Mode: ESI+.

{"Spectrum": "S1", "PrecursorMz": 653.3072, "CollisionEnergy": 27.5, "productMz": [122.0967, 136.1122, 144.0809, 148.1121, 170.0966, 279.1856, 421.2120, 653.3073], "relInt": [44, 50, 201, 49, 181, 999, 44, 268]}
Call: Low-mass fragments fit 170.0966 C12H12N+, 144.0809 C10H10N+. Formula candidates: C35H45N2O10+ 0.23.

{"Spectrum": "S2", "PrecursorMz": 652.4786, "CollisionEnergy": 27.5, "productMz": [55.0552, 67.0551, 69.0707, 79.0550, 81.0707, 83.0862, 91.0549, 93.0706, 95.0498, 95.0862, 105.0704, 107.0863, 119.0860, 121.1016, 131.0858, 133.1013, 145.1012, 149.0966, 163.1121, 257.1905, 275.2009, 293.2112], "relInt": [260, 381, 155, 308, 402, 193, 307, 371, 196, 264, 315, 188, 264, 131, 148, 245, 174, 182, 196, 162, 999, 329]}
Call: Main product ions: 275.2009 C18H27O2+, 81.0707 C6H9+, 67.0551 C5H7+. Ion formula probably C37H66NO8+. Confidence 0.76.

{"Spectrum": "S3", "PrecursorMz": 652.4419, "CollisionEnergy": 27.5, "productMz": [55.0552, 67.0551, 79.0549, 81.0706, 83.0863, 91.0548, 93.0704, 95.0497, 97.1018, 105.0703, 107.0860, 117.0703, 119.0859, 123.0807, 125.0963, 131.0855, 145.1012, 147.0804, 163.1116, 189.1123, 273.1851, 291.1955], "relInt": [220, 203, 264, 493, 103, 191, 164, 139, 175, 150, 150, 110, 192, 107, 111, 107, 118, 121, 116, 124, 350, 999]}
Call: Fragment formulas: 291.1955 C18H27O3+, 273.1851 C18H25O2+, 81.0706 C6H9+. Likely formula C36H58O9 ([M+NH4]+, ion C36H62NO9+). Confidence 0.81.

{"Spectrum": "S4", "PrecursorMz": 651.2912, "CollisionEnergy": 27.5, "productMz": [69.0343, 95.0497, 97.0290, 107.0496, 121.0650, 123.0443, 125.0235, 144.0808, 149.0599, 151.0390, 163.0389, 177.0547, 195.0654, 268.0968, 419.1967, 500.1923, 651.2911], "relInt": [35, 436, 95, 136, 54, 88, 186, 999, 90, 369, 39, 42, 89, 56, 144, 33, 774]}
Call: Assigned ions: 151.0390 C8H7O3+, 144.0808 C10H10N+, 125.0235 C6H5O3+, 95.0497 C6H7O+. Ion formula probably C35H43N2O10+. Confidence 0.53.

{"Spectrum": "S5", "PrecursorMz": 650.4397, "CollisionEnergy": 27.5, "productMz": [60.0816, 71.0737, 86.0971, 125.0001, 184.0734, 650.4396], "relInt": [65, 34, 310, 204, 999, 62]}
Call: Fragments: 184.0734 C5H15NO4P+, 86.0971 C5H12N+. Likely the lipid PC 25:1;O (C33H65NO9P, [M]+). Confidence 0.70.

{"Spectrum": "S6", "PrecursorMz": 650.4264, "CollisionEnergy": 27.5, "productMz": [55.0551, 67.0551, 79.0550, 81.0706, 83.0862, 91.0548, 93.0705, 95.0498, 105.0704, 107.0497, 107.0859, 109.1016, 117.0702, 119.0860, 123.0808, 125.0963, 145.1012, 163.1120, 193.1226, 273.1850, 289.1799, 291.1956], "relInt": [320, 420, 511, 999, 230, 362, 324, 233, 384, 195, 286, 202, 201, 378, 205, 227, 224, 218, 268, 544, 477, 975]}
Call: Main product ions: 291.1956 C18H27O3+, 273.1850 C18H25O2+, 81.0706 C6H9+, 79.0550 C6H7+. Likely formula C36H56O9 ([M+NH4]+, ion C36H60NO9+). Confidence 0.85.

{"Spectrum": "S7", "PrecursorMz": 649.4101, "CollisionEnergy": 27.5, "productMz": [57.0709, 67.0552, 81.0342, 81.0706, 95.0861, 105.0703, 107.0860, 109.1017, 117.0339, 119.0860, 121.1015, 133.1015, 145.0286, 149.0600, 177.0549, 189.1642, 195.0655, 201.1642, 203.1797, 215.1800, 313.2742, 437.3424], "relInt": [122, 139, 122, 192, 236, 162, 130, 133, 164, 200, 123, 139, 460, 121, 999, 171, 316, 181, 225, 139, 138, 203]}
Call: Peaks explained: 437.3424 C30H45O2+, 203.1797 C15H23+, 195.0655 C10H11O4+, 177.0549 C10H9O3+, 145.0286 C9H5O2+, 95.0861 C7H11+. [M+H]+ of C40H56O7; a weak lead is Eucalyptolic acid, COc1cc(C=CC(=O)OC2C(O)CC3(C)C(CCC4(C)C3CC=C3C5CC(C)(C)CCC5(C(=O)O)CCC34C)C2(C)C)ccc1O or something close to it. Likely class: Prenol lipids. Confidence 0.52.

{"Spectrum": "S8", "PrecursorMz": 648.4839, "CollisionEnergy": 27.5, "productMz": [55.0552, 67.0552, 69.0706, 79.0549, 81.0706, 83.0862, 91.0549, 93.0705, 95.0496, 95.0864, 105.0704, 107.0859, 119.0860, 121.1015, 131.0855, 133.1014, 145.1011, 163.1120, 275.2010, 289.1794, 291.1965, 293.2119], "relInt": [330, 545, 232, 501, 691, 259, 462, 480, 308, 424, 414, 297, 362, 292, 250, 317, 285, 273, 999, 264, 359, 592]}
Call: Fragment formulas: 293.2119 C18H29O3+, 275.2010 C18H27O2+, 81.0706 C6H9+. Ion formula probably C38H66NO7+. Confidence 0.70.

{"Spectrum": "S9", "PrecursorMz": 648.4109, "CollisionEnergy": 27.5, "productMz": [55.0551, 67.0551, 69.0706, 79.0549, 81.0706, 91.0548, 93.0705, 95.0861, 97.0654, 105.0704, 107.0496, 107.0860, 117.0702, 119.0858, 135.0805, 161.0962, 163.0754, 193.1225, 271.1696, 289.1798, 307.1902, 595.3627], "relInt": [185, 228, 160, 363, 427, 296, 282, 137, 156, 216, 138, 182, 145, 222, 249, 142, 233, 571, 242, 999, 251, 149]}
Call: Peaks explained: 289.1798 C18H25O3+, 193.1225 C12H17O2+. Ion formula probably C36H58NO9+. Confidence 0.83.

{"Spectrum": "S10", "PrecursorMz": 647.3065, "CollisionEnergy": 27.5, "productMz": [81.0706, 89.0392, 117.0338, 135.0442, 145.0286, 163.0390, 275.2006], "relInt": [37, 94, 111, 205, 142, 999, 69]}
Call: Formula candidates: C34H47O12+ 0.73. Top candidate: [M+H]+ of C34H46O12. If C34H47O12+: fragments: 163.0390 C9H7O3+, 135.0442 C8H7O2+.

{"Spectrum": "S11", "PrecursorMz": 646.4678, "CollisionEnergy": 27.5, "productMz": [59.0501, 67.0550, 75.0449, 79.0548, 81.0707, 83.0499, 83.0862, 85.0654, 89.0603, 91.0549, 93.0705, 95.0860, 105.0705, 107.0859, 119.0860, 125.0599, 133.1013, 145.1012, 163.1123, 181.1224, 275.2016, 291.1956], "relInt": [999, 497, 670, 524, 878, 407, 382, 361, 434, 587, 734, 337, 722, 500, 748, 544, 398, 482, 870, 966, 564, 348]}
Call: Main product ions: 181.1224 C11H17O2+, 59.0501 C3H7O+. Ion formula probably C38H64NO7+. Confidence 0.59.

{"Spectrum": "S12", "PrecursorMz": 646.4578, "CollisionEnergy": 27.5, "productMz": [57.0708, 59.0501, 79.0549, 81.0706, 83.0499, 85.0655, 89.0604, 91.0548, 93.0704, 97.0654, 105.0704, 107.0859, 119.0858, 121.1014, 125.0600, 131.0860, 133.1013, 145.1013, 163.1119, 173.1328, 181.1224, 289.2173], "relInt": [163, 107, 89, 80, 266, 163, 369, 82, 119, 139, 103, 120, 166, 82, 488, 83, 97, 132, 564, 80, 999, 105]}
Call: Low-mass fragments fit 163.1119 C11H15O+, 145.1013 C11H13+, 125.0600 C7H9O2+, 119.0858 C9H11+, 97.0654 C6H9O+, 89.0604 C4H9O2+, 85.0655 C5H9O+, 83.0499 C5H7O+. Commonly read as 89.0604 (polyethylene glycol unit), though other structures fit. Formula candidates: C40H60N3O4+ 0.27.

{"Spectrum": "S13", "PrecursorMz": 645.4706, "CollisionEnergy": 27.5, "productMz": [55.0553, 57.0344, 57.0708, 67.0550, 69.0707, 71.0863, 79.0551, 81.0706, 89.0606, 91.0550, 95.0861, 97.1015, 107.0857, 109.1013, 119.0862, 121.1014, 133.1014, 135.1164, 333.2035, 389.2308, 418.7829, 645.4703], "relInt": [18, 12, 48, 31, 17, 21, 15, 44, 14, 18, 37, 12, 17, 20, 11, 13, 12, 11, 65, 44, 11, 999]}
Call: Assigned ions: 333.2035 C18H30NaO4+, 81.0706 C6H9+, 57.0708 C4H9+. Ion formula probably C37H66NaO7+. Confidence 0.73.

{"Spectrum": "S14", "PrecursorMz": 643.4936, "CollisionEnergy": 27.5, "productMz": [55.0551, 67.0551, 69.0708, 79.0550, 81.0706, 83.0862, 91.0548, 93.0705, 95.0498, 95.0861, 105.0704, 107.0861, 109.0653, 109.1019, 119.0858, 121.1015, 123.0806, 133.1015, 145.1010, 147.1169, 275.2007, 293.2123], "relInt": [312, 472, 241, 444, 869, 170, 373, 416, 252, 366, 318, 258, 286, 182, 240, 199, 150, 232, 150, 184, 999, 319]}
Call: Low-mass fragments fit 109.0653 C7H9O+, 107.0861 C8H11+, 105.0704 C8H9+, 95.0861 C7H11+, 93.0705 C7H9+, 91.0548 C7H7+, 81.0706 C6H9+, 79.0550 C6H7+. Commonly read as 91.0548 (benzyl or tropylium), though other structures fit.

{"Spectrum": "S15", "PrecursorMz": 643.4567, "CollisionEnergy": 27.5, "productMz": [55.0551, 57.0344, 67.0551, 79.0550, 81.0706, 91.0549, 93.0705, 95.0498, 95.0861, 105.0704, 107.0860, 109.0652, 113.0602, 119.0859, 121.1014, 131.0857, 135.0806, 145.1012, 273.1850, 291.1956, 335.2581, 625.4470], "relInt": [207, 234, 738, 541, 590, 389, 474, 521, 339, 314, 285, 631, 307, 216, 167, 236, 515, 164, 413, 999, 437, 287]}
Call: Losses from the precursor: H2O to 625.4470. Assigned ions: 291.1956 C18H27O3+, 109.0652 C7H9O+, 81.0706 C6H9+, 67.0551 C5H7+. Ion formula probably C39H63O7+. Confidence 0.89.

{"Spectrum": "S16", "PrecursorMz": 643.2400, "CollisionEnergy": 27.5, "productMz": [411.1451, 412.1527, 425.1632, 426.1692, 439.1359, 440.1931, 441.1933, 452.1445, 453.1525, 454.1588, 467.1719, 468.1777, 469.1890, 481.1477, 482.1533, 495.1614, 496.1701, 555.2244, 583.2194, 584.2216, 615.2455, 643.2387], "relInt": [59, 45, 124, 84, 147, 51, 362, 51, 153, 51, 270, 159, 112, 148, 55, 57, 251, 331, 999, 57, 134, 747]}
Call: Losses from the precursor: CO to 615.2455, C2H4O2 to 583.2194. Fragment formulas: 583.2194 C32H31N4O7+, 555.2244 C31H31N4O6+, 468.1777 C24H26N3O7+. Ion formula probably C34H35N4O9+. Confidence 0.81.

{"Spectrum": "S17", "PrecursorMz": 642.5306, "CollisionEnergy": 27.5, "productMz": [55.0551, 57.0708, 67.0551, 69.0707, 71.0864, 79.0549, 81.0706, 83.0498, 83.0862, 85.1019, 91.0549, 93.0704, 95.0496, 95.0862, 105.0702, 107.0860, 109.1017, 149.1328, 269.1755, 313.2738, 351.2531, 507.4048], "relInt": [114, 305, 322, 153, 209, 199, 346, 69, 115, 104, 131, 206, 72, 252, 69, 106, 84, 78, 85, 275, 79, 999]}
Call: Low-mass fragments fit 107.0860 C8H11+, 95.0862 C7H11+, 93.0704 C7H9+, 91.0549 C7H7+, 85.1019 C6H13+, 83.0862 C6H11+, 81.0706 C6H9+, 79.0549 C6H7+.

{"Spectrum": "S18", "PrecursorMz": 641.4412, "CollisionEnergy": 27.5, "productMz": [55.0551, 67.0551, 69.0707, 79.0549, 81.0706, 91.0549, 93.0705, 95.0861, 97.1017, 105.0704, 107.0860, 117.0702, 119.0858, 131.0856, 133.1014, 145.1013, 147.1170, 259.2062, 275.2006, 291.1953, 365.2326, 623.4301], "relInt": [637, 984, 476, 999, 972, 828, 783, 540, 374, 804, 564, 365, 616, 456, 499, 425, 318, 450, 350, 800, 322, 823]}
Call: Losses from the precursor: H2O to 623.4301. Low-mass fragments fit 119.0858 C9H11+, 107.0860 C8H11+, 105.0704 C8H9+, 95.0861 C7H11+, 93.0705 C7H9+, 91.0549 C7H7+, 81.0706 C6H9+, 79.0549 C6H7+. Commonly read as 91.0549 (benzyl or tropylium), though other structures fit.

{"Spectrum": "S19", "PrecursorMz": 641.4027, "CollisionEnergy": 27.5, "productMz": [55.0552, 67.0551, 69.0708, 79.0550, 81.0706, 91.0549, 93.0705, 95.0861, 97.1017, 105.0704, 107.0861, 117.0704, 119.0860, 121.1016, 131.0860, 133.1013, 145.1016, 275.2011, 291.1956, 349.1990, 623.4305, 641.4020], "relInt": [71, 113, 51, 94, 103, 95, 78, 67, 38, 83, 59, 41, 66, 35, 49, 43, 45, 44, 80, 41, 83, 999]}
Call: Fragment formulas: 91.0549 C7H7+, 81.0706 C6H9+, 67.0551 C5H7+. Ion formula probably C36H58NaO8+. Confidence 0.56.

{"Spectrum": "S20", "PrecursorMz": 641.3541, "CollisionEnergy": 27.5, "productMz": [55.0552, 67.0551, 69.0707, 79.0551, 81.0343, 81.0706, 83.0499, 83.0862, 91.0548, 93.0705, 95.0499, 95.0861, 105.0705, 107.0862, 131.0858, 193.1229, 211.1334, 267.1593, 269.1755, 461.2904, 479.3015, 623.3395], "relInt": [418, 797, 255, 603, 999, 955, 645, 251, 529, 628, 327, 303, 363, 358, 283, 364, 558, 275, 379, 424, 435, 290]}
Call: Losses from the precursor: C6H10O5 to 479.3015, C6H12O6 to 461.2904. Ion formula probably C33H53O12+. Confidence 0.77.

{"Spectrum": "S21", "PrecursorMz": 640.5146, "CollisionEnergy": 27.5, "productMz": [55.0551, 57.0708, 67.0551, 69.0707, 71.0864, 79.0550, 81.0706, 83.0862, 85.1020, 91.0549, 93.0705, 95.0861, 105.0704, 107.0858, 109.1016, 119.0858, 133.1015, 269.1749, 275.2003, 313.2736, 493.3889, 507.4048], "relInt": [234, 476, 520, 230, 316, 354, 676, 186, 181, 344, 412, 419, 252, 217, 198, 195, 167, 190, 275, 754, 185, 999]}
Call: Peaks explained: 507.4048 C31H55O5+, 313.2736 C19H37O3+, 81.0706 C6H9+, 67.0551 C5H7+. Likely formula C37H66O7 ([M+NH4]+, ion C37H70NO7+). Confidence 0.74.

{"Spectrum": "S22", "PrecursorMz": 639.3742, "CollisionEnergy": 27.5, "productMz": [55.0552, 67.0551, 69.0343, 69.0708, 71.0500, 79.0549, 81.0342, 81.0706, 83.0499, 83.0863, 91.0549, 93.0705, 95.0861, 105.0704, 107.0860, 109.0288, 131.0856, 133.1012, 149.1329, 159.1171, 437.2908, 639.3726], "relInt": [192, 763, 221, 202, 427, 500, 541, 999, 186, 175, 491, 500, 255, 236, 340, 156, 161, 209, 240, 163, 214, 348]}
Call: Low-mass fragments fit 149.1329 C11H17+, 107.0860 C8H11+, 95.0861 C7H11+, 93.0705 C7H9+, 91.0549 C7H7+, 81.0706 C6H9+, 81.0342 C5H5O+, 79.0549 C6H7+. Commonly read as 91.0549 (benzyl or tropylium), though other structures fit.

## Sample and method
Species named by the depositors: Nyssa sinensis
Acquired on: Q Exactive
Project: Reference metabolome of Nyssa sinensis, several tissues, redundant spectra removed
